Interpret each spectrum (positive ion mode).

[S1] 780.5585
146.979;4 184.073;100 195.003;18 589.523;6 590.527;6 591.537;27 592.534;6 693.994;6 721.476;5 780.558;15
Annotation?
C44H79NO8P+; most likely C44H78NO8P as [M+H]+. No structure assigned. This scan alone may not settle the call. Retention 11.5 min.
Peak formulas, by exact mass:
- 780.558 C44H79NO8P+ (precursor)
- 721.476 C41H70O8P+ (C3H9N lost)
- 184.073 C5H15NO4P+

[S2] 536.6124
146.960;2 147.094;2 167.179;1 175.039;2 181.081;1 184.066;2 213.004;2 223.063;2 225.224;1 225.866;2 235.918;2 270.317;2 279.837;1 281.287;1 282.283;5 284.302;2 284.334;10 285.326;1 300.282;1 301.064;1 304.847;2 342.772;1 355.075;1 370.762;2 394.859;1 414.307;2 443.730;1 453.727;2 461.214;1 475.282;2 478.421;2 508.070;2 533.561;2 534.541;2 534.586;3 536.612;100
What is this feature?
Best ion formula, uncertain: C37H78N+. Retention 11.8 min.

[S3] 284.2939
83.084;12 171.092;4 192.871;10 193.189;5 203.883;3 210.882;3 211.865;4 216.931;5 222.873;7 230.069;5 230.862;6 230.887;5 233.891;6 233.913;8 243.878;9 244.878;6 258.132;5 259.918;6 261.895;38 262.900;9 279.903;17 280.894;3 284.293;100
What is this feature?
Best ion formula, uncertain: C18H38NO+. Retention 12.1 min.

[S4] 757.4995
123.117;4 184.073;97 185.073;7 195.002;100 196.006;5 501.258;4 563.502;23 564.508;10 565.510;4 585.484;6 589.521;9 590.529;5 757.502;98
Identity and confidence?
Candidate ion formulas, none certain: C39H75NaO10P+ 0.15. Retention 12.1 min.

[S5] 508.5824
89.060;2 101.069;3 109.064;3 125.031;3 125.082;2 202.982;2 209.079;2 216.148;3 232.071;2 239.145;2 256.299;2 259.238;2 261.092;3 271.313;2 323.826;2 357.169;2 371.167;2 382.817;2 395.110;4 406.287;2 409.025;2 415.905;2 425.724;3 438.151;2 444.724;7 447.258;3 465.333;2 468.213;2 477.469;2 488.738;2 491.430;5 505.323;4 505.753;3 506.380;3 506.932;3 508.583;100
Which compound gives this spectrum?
Not annotated. Retention 12.2 min.

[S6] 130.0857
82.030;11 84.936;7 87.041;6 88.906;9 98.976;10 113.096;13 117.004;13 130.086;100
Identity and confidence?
Best ion formula, uncertain: C6H12NO2+. Possibly formed in the source. Retention 14.6 min.

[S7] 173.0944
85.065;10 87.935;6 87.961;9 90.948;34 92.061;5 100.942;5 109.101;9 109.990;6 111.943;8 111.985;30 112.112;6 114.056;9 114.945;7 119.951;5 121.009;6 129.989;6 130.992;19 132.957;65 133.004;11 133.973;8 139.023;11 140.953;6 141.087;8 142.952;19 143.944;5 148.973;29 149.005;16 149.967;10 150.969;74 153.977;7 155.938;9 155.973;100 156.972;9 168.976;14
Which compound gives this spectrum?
Unknown. Retention 15.0 min.

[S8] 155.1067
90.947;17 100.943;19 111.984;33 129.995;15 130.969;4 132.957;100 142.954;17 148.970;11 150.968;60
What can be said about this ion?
Best ion formula, uncertain: C9H15O2+. Much of the strong signal is not assigned to this ion. Retention 15.0 min.

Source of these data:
MS platform: maXis
Run type: blank
Title: CalTech murine model autism study
